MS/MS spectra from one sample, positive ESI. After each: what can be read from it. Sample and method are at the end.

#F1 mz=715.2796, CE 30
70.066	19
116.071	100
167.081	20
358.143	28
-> Likely formula C15H23N3O5S ([2M+H]+, ion C30H47N6O10S2+). Another ion of the same compound would help confirm this. Estimated probability 0.84.
Fragment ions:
  358.143 C15H24N3O5S+
  167.081 C8H11N2O2+
  116.071 C5H10NO2+
  70.066 C4H8N+

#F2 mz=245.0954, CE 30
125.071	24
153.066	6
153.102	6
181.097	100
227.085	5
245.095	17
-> [M+H]+ of C10H16N2O3S; a weak lead is Cyclo(L-Pro-OMet), C[S+]([O-])CCC1NC(=O)C2CCCN2C1=O or something close to it. Likely class: Carboxylic acids and derivatives. Estimated probability 0.62.
Candidates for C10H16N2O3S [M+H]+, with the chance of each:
  Cyclo(L-Pro-OMet), C[S+]([O-])CCC1NC(=O)C2CCCN2C1=O 62%
  something else 38%
Fragment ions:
  245.095 C10H17N2O3S+ (precursor)
  227.085 C10H15N2O2S+ (H2O lost)
  181.097 C9H13N2O2+ (CH4OS lost)
  153.102 C8H13N2O+ (C2H4O2S lost)
  153.066 C7H9N2O2+ (C3H8OS lost)
  125.071 C6H9N2O+

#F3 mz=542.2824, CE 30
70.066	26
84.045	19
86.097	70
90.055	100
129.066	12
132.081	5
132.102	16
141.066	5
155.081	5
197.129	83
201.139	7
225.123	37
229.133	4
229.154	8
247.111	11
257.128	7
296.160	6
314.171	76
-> Small ions: 141.066 C6H9N2O2+, 132.102 C6H14NO2+, 132.081 C9H10N+, 129.066 C5H9N2O2+, 90.055 C3H8NO2+, 84.045 C4H6NO+. Possible markers: 84.045 (glutamate or glutamine fragment). Formula: undetermined. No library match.

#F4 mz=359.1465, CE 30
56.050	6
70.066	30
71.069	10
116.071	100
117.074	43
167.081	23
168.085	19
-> Likely formula C15H23N3O5S ([M+H]+, ion C15H24N3O5S+). What was isolated is the M+1 isotope of that ion. Estimated probability 0.84.

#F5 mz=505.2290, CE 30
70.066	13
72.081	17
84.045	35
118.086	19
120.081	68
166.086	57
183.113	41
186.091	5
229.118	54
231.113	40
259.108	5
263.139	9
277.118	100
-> Tentative composition C24H33N4O8+. Estimated probability 0.65.
Fragment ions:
  277.118 C14H17N2O4+
  263.139 C14H19N2O3+
  259.108 C14H15N2O3+
  231.113 C13H15N2O2+
  229.118 C10H17N2O4+
  186.091 C12H12NO+
  183.113 C9H15N2O2+
  166.086 C9H12NO2+
  120.081 C8H10N+
  118.086 C5H12NO2+
  84.045 C4H6NO+
  72.081 C4H10N+
  70.066 C4H8N+

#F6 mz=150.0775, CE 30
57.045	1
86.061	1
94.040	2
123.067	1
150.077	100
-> [M+H]+ of C6H7N5; best candidate, uncertain: CNc1ncnc2nc[nH]c12. Estimated probability 0.53.
Candidates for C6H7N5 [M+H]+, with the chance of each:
  CNc1ncnc2nc[nH]c12 53%
  something else 47%
Fragment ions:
  150.077 C6H8N5+ (precursor)
  123.067 C5H7N4+ (HCN lost)
  94.040 C4H4N3+ (C2H4N2 lost)
  57.045 C2H5N2+ (C4H3N3 lost)

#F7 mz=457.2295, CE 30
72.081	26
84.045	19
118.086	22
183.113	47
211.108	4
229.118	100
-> Tentative composition C20H33N4O8+. Estimated probability 0.79.
Fragment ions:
  229.118 C10H17N2O4+
  211.108 C10H15N2O3+
  183.113 C9H15N2O2+
  118.086 C5H12NO2+
  84.045 C4H6NO+
  72.081 C4H10N+

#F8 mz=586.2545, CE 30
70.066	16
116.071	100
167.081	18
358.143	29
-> Small ions: 167.081 C8H11N2O2+, 116.071 C5H10NO2+. Formula candidates: C25H40N5O9S+ (score 0.11, explains 82%). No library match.
